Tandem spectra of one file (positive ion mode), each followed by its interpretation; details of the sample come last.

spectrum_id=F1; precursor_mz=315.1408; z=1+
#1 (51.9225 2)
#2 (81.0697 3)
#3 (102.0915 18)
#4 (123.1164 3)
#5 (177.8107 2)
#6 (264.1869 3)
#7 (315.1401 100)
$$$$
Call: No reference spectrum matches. No formula scored well. By mass alone: 123.1164 C9H15+, 102.0915 C5H12NO+, 81.0697 C6H9+. Observed at 133 s.

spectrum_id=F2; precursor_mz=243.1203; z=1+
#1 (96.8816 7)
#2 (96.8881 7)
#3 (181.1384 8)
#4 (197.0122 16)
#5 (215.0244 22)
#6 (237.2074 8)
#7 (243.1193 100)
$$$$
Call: Best ion formula, uncertain: C10H20NaO5+. This ion alone may not settle the call. Observed at 175 s.

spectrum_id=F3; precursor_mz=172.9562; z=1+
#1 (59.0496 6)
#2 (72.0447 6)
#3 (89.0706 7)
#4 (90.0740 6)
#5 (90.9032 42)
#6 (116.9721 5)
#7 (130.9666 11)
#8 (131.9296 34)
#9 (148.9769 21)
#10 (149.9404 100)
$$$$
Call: Likely inorganic or metal-containing ion. Estimated probability 0.80. Observed at 550 s.

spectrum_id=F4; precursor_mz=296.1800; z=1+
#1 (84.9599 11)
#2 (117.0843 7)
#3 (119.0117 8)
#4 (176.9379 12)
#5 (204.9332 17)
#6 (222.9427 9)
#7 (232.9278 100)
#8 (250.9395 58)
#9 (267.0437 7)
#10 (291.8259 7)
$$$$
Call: Likely inorganic or metal-containing ion. Estimated probability 0.80. Observed at 184 s.

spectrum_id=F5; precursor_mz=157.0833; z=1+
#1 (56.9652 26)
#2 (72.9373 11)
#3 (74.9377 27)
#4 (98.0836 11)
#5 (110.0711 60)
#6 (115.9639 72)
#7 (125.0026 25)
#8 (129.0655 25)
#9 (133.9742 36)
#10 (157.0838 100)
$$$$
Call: Best ion formula, uncertain: C6H14NaO3+. The call may need more than this one scan. Some main peaks are unassigned, so the spectrum may be mixed. Observed at 38 s.

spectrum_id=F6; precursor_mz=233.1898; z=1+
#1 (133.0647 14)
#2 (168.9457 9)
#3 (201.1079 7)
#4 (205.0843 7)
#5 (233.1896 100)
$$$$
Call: Best ion formula, uncertain: C16H25O+. Observed at 272 s.

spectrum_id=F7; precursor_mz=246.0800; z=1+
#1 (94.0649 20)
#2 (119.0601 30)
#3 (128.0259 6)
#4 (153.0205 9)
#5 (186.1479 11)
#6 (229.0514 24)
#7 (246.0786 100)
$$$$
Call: C13H13ClN3+; most likely C13H12ClN3 as [M+H]+. No structure assigned. Class: Benzene and substituted derivatives. Estimated probability 0.83. Observed at 175 s.
Peaks:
- 94.0649 C6H8N+
- 119.0601 C7H7N2+
- 128.0259 C6H7ClN+
- 153.0205 C7H6ClN2+ (C6H7N lost)
- 229.0514 C13H10ClN2+ (NH3 lost)
- 246.0786 C13H13ClN3+ (precursor)

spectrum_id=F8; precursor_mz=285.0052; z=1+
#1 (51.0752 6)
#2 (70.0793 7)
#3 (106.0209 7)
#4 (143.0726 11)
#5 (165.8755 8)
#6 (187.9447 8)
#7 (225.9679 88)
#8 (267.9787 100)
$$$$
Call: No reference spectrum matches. No formula scored well. Losses from the precursor: NH3 to 267.9787. Observed at 164 s.

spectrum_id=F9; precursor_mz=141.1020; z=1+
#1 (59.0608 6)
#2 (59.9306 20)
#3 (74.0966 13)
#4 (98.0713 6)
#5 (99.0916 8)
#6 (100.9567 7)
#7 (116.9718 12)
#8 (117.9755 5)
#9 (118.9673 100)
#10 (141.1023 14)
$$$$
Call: The ion is C7H13N2O+. This scan alone may not settle the call. Some main peaks are unassigned, so the spectrum may be mixed. Observed at 709 s.

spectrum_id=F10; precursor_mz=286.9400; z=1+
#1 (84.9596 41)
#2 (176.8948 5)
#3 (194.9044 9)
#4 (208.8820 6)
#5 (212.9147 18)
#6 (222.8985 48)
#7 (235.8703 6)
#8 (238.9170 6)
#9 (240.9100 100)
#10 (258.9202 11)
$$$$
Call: Likely inorganic or metal-containing ion. Estimated probability 0.80. Observed at 720 s.

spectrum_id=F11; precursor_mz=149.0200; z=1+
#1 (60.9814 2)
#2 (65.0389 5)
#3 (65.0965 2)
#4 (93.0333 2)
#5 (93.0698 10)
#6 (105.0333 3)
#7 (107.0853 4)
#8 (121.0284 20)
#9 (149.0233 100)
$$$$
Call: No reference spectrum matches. No formula scored well. By mass alone: 93.0333 C6H5O+, 65.0389 C5H5+. Observed at 366 s.

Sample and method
Species: Homo sapiens
Acquired on: Q Exactive
Material: blood plasma
Method: C18 positive mode Q Exactive
Extract: methanol-water (4:1)
Sampling clock time: 23:15
Time: Visit1
Clinical group: sleep deprivation
Dataset: ONR Primary - Human-Plasma
